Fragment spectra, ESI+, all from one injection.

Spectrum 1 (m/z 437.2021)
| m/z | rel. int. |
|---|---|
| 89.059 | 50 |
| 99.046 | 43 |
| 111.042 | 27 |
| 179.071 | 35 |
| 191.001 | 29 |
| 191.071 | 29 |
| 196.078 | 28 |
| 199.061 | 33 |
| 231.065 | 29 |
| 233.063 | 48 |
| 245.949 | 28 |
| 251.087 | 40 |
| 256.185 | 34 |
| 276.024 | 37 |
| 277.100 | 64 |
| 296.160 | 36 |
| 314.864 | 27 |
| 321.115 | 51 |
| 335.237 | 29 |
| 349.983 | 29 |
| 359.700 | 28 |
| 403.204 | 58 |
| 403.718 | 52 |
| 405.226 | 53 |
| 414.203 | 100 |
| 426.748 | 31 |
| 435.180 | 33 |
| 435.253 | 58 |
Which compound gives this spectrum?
Small ions: 99.046 C5H7O2+, 89.059 C4H9O2+. Retention 3.2 min.

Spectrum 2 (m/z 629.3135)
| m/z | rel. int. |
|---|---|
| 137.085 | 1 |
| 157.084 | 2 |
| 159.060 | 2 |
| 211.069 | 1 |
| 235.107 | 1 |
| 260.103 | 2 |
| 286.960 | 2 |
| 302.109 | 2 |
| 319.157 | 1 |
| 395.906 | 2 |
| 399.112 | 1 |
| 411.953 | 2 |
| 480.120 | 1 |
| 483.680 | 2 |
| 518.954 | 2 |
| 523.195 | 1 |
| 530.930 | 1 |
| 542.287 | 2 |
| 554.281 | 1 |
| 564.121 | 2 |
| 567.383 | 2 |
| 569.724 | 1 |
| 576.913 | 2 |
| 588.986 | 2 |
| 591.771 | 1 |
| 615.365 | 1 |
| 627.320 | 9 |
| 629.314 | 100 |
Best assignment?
Ion formula C26H54KO14+; adduct and structure open. This ion alone may not settle the call. Retention 3.0 min.

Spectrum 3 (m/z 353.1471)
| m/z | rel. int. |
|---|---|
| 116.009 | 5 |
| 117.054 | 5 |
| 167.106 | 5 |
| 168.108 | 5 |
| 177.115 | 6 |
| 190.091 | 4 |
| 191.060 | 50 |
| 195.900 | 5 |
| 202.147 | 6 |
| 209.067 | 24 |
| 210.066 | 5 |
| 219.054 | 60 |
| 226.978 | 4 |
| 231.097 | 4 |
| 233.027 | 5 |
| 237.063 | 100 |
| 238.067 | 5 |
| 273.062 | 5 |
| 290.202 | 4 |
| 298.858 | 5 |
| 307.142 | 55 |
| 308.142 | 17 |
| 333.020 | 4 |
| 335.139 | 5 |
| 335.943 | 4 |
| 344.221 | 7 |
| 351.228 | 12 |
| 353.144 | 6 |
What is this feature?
Ion formula probably C20H21N2O4+. (p = 0.71). Retention 3.0 min.
Annotated peaks: 117.054: C5H9O3+ | 167.106: C10H15O2+ | 191.060: C13H7N2+ | 237.063: C14H9N2O2+ | 307.142: C19H19N2O2+ | 335.139: C20H19N2O3+

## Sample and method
Species: Homo sapiens
Instrument: maXis
Preparation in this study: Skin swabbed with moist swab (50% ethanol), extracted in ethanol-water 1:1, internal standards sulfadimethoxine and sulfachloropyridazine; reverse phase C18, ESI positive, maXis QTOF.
Clinical group: healthy
Material: facial skin swab
Extract: ethanol-water 1:1
Method: C18 reverse phase, ESI positive, maXis
Dataset: Shiseido skin samples
Repository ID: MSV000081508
